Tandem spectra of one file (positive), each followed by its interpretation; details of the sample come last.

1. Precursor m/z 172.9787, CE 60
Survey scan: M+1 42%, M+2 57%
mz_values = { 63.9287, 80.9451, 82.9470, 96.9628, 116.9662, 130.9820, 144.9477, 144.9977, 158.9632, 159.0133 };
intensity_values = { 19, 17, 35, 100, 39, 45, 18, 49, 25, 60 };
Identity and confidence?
Likely inorganic or metal-containing ion. (p = 0.80). Observed at 257 s.

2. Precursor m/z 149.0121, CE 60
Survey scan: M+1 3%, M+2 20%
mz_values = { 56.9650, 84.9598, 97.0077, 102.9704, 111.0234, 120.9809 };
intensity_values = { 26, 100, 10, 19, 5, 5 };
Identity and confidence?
Likely calcium adduct ion: CaC3H9O4+. (p = 0.72). Observed at 251 s.

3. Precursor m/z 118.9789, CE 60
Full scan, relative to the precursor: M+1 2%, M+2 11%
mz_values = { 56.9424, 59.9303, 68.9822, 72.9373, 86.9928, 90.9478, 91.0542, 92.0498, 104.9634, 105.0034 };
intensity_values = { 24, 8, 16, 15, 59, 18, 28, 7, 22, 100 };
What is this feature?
Neutral losses: C2H4 to 90.9478, C2H6O to 72.9373. Observed at 255 s.

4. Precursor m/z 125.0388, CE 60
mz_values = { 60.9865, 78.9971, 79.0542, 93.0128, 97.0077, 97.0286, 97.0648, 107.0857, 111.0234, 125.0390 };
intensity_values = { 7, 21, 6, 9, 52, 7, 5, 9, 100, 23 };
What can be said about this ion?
Likely aluminium adduct ion: AlC2H10O4+. (p = 0.86) The spectrum may be mixed. Observed at 253 s.

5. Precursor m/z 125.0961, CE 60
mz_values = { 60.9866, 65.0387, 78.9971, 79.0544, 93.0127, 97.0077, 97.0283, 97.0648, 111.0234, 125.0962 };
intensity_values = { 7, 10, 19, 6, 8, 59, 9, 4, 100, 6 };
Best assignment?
Ion C8H13O+, likely [M+H]+ of C8H12O; structure open. Much of the strong signal is not assigned to this ion. The spectrum may be mixed. Observed at 261 s.

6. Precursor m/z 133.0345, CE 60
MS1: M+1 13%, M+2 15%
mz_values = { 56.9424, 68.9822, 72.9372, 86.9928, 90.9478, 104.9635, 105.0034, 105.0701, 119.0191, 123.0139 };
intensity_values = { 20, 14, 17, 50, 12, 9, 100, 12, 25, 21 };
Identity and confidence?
Likely magnesium adduct ion: MgC3H9O4+. (p = 0.97). Observed at 261 s.

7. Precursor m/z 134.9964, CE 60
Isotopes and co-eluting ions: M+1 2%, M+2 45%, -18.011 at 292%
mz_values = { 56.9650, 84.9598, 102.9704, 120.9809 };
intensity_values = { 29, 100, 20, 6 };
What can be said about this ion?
Likely calcium adduct ion: CaC2H7O4+. (p = 0.78). Observed at 254 s.

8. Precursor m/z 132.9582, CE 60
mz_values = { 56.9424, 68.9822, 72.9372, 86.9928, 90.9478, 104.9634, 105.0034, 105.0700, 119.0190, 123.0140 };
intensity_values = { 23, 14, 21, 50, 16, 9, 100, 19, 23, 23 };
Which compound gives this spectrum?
Unknown. The spectrum may be mixed. Observed at 264 s.

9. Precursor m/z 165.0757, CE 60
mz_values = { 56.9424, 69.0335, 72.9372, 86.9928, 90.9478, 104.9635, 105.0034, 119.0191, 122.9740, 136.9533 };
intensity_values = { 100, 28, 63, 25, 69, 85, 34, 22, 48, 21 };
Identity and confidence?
Ion C6H13O5+, likely [M+H]+ of C6H12O5; structure open. Much of the strong signal is not assigned to this ion. The spectrum may be mixed. Observed at 255 s.

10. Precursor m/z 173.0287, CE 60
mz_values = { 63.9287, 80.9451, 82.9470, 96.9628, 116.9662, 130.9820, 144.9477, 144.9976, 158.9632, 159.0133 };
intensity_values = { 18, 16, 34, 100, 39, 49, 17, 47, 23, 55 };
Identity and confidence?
Likely inorganic or metal-containing ion. (p = 0.80) The spectrum may be mixed. Observed at 255 s.

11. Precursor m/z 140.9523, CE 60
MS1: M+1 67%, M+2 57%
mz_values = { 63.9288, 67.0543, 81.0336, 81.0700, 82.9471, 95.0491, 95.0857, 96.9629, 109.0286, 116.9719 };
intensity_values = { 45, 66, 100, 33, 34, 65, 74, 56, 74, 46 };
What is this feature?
Neutral losses: CO2 to 96.9629. Observed at 256 s.

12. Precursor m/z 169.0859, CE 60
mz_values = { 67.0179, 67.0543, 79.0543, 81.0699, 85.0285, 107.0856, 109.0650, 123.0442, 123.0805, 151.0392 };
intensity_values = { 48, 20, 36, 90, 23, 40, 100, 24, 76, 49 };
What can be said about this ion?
Ion C9H13O3+, likely [M+H]+ of C9H12O3; structure open. (p = 0.82) The spectrum may be mixed. Observed at 265 s.
Assigned peaks: 67.0179 = C4H3O+; 67.0543 = C5H7+; 79.0543 = C6H7+; 81.0699 = C6H9+; 85.0285 = C4H5O2+; 107.0856 = C8H11+; 109.0650 = C7H9O+; 123.0442 = C7H7O2+; 123.0805 = C8H11O+
Structure candidates for C9H12O3 [M+H]+, most likely first: 8-oxaspiro[4.5]decane-7,9-dione, O=C1CC2(CCCC2)CC(=O)O1, p=6%; 6-oxaspiro[4.5]decane-7,9-dione, O=C1CC(=O)OC2(CCCC2)C1, p=4%; 6-butylpyran-2,4-dione, CCCCC1=CC(=O)CC(=O)O1, p=3%; something else, p=87%

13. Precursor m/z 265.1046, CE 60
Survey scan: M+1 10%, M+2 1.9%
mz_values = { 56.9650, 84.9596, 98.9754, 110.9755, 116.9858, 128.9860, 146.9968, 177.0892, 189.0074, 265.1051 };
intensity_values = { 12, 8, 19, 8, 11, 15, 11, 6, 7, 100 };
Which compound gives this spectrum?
Tentative composition C12H18NaO5+. This ion alone may not settle the call. Observed at 262 s.

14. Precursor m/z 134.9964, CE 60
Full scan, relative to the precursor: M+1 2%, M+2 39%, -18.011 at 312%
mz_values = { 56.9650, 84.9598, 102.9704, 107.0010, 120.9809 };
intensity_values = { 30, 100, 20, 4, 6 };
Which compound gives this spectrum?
Likely calcium adduct ion: CaC2H7O4+. (p = 0.78). Observed at 263 s.

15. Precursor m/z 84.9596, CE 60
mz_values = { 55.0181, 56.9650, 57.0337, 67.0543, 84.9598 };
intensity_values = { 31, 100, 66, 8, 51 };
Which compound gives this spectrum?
Likely inorganic or metal-containing ion. (p = 0.80) The spectrum may be mixed. Observed at 265 s.

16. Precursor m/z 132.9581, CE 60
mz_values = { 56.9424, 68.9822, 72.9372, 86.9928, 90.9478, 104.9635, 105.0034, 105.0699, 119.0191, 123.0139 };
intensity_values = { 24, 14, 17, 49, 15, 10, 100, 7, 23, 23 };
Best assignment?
No confident match or formula. The spectrum may be mixed. Observed at 254 s.

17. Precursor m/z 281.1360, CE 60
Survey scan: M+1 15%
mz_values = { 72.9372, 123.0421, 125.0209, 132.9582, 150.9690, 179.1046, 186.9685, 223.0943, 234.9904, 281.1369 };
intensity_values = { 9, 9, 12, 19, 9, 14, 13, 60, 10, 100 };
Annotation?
Ion C13H22NaO5+, likely [M+Na]+ of C13H22O5; structure open. (p = 0.73). Observed at 264 s.
Assigned peaks: 123.0421 = C5H8NaO2+; 125.0209 = C4H6NaO3+; 179.1046 = C9H16NaO2+; 223.0943 = C10H16NaO4+; 281.1369 = precursor

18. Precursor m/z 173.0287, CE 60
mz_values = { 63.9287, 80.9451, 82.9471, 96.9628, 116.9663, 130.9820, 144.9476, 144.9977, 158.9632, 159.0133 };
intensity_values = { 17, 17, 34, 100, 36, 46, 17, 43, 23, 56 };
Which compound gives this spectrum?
Likely inorganic or metal-containing ion. (p = 0.80) The spectrum may be mixed. Observed at 265 s.

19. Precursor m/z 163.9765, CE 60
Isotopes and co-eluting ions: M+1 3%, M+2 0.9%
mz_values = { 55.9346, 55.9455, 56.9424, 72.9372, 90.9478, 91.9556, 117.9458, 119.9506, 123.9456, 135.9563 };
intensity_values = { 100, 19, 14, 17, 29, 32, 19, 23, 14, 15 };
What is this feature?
Likely inorganic or metal-containing ion. (p = 0.80). Observed at 259 s.

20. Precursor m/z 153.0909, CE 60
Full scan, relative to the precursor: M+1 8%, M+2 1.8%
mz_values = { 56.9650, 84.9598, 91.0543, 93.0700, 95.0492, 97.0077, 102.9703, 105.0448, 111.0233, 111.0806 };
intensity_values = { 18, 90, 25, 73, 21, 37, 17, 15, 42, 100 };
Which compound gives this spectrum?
Tentative composition C9H13O2+. Much of the strong signal is not assigned to this ion. Observed at 252 s.

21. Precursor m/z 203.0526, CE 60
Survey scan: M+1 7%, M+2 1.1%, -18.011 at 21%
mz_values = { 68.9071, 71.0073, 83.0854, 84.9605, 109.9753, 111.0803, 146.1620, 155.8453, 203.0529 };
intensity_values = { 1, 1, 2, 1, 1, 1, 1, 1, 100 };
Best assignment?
Tentative composition C6H12NaO6+. This scan alone may not settle the call. Observed at 252 s.

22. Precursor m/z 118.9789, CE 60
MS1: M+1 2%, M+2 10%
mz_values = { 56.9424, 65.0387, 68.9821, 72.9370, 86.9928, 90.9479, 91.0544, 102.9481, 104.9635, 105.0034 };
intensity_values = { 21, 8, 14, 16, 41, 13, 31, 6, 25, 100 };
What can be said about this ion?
Likely iron adduct ion: FeC2H7O2+. (p = 0.97). Observed at 264 s.

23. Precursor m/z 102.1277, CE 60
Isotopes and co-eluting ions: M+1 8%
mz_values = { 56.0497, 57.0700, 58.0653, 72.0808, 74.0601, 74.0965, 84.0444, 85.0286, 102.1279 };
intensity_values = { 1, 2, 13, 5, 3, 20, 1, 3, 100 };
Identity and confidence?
Tentatively Triethylamine, CCN(CC)CC (C6H15N, [M+H]+). (p = 0.62). Observed at 266 s.
Assigned peaks: 57.0700 = C4H9+; 58.0653 = C3H8N+; 72.0808 = C4H10N+; 74.0965 = C4H12N+; 102.1279 = precursor
Structure candidates for C6H15N [M+H]+, most likely first: Triethylamine, CCN(CC)CC, p=62%; something else, p=38%

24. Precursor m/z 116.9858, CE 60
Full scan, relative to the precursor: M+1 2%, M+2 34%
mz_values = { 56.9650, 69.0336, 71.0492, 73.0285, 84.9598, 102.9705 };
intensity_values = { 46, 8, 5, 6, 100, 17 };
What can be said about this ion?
Likely inorganic or metal-containing ion. (p = 0.80). Observed at 260 s.

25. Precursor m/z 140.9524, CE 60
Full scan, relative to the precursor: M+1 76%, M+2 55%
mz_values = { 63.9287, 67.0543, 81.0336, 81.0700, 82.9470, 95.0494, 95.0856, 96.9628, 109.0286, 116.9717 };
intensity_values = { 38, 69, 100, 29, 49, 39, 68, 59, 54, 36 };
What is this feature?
Neutral losses: CO2 to 96.9628. Observed at 265 s.

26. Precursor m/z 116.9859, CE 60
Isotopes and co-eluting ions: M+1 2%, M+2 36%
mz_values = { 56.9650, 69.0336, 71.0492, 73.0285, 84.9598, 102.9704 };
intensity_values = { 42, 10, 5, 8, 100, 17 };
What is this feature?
Likely inorganic or metal-containing ion. (p = 0.80). Observed at 251 s.

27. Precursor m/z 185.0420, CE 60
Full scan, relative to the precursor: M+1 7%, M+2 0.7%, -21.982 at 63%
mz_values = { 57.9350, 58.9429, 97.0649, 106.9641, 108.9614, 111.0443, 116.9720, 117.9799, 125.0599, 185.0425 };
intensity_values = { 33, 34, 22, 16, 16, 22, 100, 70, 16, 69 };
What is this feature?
Tentative composition C6H10NaO5+. Much of the strong signal is not assigned to this ion. Observed at 249 s.

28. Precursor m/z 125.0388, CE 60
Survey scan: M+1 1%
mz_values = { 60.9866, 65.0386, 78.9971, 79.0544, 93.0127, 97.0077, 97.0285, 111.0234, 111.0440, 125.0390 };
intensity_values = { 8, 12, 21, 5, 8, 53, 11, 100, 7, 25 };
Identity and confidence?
Likely aluminium adduct ion: AlC2H10O4+. (p = 0.86). Observed at 262 s.

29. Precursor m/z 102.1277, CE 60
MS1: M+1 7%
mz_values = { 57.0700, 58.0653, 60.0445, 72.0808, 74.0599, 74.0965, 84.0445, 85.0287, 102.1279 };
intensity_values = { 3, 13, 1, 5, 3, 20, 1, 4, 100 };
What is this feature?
Tentatively Triethylamine, CCN(CC)CC (C6H15N, [M+H]+). Class: Organonitrogen compounds. (p = 0.61). Observed at 257 s.
Assigned peaks: 57.0700 = C4H9+; 58.0653 = C3H8N+; 72.0808 = C4H10N+; 74.0965 = C4H12N+; 102.1279 = precursor
Structure candidates for C6H15N [M+H]+, most likely first: Triethylamine, CCN(CC)CC, p=61%; something else, p=39%

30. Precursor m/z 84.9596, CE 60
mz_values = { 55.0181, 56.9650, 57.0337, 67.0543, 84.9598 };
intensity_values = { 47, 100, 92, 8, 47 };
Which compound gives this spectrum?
Neutral losses: CO to 56.9650. The spectrum may be mixed. Observed at 255 s.

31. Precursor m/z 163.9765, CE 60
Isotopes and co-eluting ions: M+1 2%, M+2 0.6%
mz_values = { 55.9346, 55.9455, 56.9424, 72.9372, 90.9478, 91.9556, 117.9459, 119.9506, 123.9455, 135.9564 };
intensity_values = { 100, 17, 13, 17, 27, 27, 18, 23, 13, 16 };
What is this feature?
Likely inorganic or metal-containing ion. (p = 0.80). Observed at 250 s.

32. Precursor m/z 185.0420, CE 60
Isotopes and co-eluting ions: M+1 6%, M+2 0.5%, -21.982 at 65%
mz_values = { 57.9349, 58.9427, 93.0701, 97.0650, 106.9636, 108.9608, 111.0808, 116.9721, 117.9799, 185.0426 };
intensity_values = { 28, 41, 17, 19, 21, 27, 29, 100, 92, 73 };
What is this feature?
Tentative composition C6H10NaO5+. Much of the strong signal is not assigned to this ion. Observed at 258 s.

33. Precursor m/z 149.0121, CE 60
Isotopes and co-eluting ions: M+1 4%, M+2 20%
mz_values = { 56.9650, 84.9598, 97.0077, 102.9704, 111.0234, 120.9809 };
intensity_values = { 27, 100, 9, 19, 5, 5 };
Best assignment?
Likely calcium adduct ion: CaC3H9O4+. (p = 0.72). Observed at 260 s.

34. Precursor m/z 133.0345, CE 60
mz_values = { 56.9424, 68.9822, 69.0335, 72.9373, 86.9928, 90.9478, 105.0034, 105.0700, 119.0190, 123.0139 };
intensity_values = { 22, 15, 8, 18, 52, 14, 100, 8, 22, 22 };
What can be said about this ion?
Likely magnesium adduct ion: MgC3H9O4+. (p = 0.97) The spectrum may be mixed. Observed at 253 s.

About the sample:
Organism: Cormus domestica
MS platform: Thermo Q Exactive Orbitrap
Material: fruit
Time: T1 (harvest ripening stage 1)
Method: positive mode, data-dependent top5 MS2
Extract: ethanol:water 4:1
This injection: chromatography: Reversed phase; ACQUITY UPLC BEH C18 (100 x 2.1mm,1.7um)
Data set: Metabolomics analysis of Cormus domestica (L.) fruits and the valorisation of an ethnobotanical heritage of culinary and medicinal uses in Italy
